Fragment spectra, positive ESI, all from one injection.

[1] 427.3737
101.0587 47 C5H9O2+
111.0429 100 C6H7O2+
129.0531 63 C6H9O3+
147.0633 6 C6H11O4+
269.2078 6 C16H29O3+
Assignment: Likely formula C26H50O4 ([M+H]+, ion C26H51O4+). Elutes at 2.2 min.
Candidates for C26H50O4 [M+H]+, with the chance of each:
bis(8-methylnonyl) hexanedioate, CC(C)CCCCCCCOC(=O)CCCCC(=O)OCCCCCCCC(C)C (0.21)
didecyl hexanedioate, CCCCCCCCCCOC(=O)CCCCC(=O)OCCCCCCCCCC (0.08)
bis(5-methyl-2-propan-2-ylhexyl) hexanedioate, CC(C)CCC(COC(=O)CCCCC(=O)OCC(CCC(C)C)C(C)C)C(C)C (0.03)
other (0.68)

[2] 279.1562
95.0847 14 C7H11+
109.1000 15 C8H13+
137.1309 14 C10H17+
149.0216 100 C8H5O3+
170.8681 11
199.2129 14
218.0925 12
219.2104 13
243.2060 15
261.1832 23
261.2178 33
Assignment: Likely formula C16H22O4 ([M+H]+, ion C16H23O4+). Elutes at 2.4 min.
Candidates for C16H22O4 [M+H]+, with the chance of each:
Dibutyl phthalate, CCCCOC(=O)c1ccccc1C(=O)OCCCC (0.31)
Diisobutyl phthalate, CC(C)COC(=O)c1ccccc1C(=O)OCC(C)C (0.04)
Octyl hydrogen phthalate, CCCCCCCCOC(=O)c1ccccc1C(=O)O (0.03)
other (0.62)

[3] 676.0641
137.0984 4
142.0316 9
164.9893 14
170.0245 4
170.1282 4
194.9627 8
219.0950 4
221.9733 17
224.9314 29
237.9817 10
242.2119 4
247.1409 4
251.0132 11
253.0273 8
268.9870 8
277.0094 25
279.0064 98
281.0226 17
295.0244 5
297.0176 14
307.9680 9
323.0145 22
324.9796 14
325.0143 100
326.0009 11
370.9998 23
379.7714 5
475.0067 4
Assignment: Unknown. Elutes at 2.6 min.

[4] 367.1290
90.0543 11 C3H8NO2+
91.0535 3
114.0363 7 C5H8NS+
116.0696 7 C5H10NO2+
160.0411 100 C6H10NO2S+ (piece *C1NC(C(=O)O)C(C)(C)S1)
176.0689 7 C10H10NO2+
200.0356 6 C8H10NO3S+
203.0795 4 C11H11N2O2+
208.0947 7 C11H14NO3+ (piece *C(NC(=O)Cc1ccccc1)C(=O)OC)
217.0620 45
220.0405 17 C11H10NO2S+
232.0613 5 C9H14NO4S+ (piece *C(C(=O)OC)C1NC(C(=O)O)C(C)(C)S1)
234.0559 8 C12H12NO2S+
317.0924 6 C16H17N2O3S+
335.1027 28 C16H19N2O4S+
367.1284 4 C17H23N2O5S+ precursor
Assignment: [M+H]+ of C17H22N2O5S, probably COC(=O)C(NC(=O)Cc1ccccc1)C1NC(C(=O)O)C(C)(C)S1. Elutes at 2.7 min.
Candidates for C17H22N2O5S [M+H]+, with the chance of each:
COC(=O)C(NC(=O)Cc1ccccc1)C1NC(C(=O)O)C(C)(C)S1 (0.72)
other (0.28)

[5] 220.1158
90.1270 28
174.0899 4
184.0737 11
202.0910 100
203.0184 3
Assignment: Best ion formula, uncertain: C9H18NO5+. Some main peaks are unassigned, so the spectrum may be mixed. Elutes at 2.7 min.

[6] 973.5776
319.1056 10 C17H20O4P+
375.1682 100 C21H28O4P+
431.2296 41 C25H36O4P+
487.2919 7 C29H44O4P+
Assignment: Best ion formula, uncertain: C58H87O8P2+. Elutes at 2.9 min.
Candidates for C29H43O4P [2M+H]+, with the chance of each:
CC(C)(C)c1cc2c(c(C(C)(C)C)c1)OP(=O)(O)Oc1c(cc(C(C)(C)C)cc1C(C)(C)C)C2 (0.30)
other (0.70)

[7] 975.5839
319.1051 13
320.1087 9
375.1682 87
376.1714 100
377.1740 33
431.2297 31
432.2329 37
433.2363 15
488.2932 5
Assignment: Best ion formula, uncertain: C58H87O8P2+. What was isolated is the M+2 isotope of that ion. Elutes at 2.9 min.

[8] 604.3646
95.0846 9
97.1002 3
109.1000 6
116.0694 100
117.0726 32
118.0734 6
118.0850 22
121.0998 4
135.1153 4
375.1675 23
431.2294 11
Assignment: By mass alone: 118.0850 C5H12NO2+, 116.0694 C5H10NO2+, 109.1000 C8H13+, 95.0846 C7H11+. Elutes at 3.0 min.

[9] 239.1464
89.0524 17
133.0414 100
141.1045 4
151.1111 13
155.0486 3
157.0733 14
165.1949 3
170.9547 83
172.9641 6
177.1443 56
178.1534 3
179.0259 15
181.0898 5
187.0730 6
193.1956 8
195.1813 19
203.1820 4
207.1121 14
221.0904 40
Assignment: Ion formula C10H23O6+; adduct and structure open. A better scan would help confirm this. Some main peaks are unassigned, so the spectrum may be mixed. Elutes at 3.2 min.

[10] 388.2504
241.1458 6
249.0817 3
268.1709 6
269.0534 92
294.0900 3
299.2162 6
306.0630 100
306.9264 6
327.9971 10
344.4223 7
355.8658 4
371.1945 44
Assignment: Ion formula C16H38NO9+; adduct and structure open. A better scan would help confirm this. Some main peaks are unassigned, so the spectrum may be mixed. Elutes at 3.3 min.

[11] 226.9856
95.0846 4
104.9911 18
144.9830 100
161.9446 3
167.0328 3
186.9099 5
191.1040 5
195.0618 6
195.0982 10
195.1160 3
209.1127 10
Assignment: Reads as salt cluster ion (C4H7O5Na4+). Elutes at 3.3 min.

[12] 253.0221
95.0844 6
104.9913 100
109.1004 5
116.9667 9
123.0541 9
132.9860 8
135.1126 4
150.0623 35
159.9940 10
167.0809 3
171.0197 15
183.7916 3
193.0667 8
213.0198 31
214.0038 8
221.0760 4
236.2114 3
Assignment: Unassigned. Elutes at 3.3 min.

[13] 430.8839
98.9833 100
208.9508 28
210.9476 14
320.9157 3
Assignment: Reads as inorganic or metal-containing ion. Elutes at 3.3 min.

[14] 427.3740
101.0587 50 C5H9O2+
111.0429 100 C6H7O2+
129.0532 64 C6H9O3+
130.0494 3
136.0602 42
147.0636 6 C6H11O4+
177.0309 5
231.0420 3
269.2070 5
298.0489 4
348.0650 8
Assignment: Likely formula C26H50O4 ([M+H]+, ion C26H51O4+). Likely class: Fatty Acyls. Elutes at 3.4 min.
Candidates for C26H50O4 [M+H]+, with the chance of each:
bis(8-methylnonyl) hexanedioate, CC(C)CCCCCCCOC(=O)CCCCC(=O)OCCCCCCCC(C)C (0.21)
didecyl hexanedioate, CCCCCCCCCCOC(=O)CCCCC(=O)OCCCCCCCCCC (0.08)
bis(5-methyl-2-propan-2-ylhexyl) hexanedioate, CC(C)CCC(COC(=O)CCCCC(=O)OCC(CCC(C)C)C(C)C)C(C)C (0.03)
other (0.68)

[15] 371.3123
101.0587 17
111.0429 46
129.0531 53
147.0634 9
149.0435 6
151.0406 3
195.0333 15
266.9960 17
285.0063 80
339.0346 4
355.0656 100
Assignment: Ion formula C22H43O4+; adduct and structure open. A better scan would help confirm this. Some main peaks are unassigned, so the spectrum may be mixed. Elutes at 3.5 min.

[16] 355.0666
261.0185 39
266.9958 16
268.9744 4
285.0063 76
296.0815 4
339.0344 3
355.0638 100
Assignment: Reads as siloxane background ion. Elutes at 3.7 min.

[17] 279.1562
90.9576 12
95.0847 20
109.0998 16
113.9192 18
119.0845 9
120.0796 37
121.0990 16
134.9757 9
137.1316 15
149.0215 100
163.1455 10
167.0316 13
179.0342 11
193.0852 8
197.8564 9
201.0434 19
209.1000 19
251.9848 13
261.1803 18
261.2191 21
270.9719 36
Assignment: By mass alone: 120.0796 C8H10N+, 119.0845 C9H11+, 109.0998 C8H13+, 95.0847 C7H11+. Often a marker: 120.0796 (phenylalanine immonium); isomers are possible. Elutes at 3.7 min.

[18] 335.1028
117.0011 9
160.0408 73 C6H10NO2S+
164.0285 12
164.9186 20
176.0683 44 C10H10NO2+
178.0512 26 C6H12NO3S+
182.8996 12
204.0304 100 C7H10NO4S+
210.0464 30
216.1279 25
217.0043 11
222.0410 94
Assignment: Tentatively Penicillin G, CC1(C)SC2C(NC(=O)Cc3ccccc3)C(=O)N2C1C(=O)O or a related isomer (C16H18N2O4S, [M+H]+). Elutes at 3.9 min.
Candidates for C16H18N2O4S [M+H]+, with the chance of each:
Penicillin G, CC1(C)SC2C(NC(=O)Cc3ccccc3)C(=O)N2C1C(=O)O (0.51)
benzylpenillic acid, CC1(C)SC2C(C(=O)O)N=C(Cc3ccccc3)N2C1C(=O)O (0.04)
other (0.45)

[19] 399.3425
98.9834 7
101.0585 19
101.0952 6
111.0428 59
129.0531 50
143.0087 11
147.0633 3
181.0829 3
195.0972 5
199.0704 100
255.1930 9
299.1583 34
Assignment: Ion formula C24H47O4+; adduct and structure open. Some main peaks are unassigned, so the spectrum may be mixed. Elutes at 4.1 min.

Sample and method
Species: Homo sapiens
Instrument: LTQ Orbitrap Velos
Material: cultured lung cells, lipid extract
Extract: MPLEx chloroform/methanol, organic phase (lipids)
Time: 12 h
Strain: Calu-3
Method: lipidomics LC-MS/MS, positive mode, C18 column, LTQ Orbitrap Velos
Treatment: pandemic H1N1 influenza virus (Cal04)
Title: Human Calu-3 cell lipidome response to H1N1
Tags: omics, lipidomics, H7N9
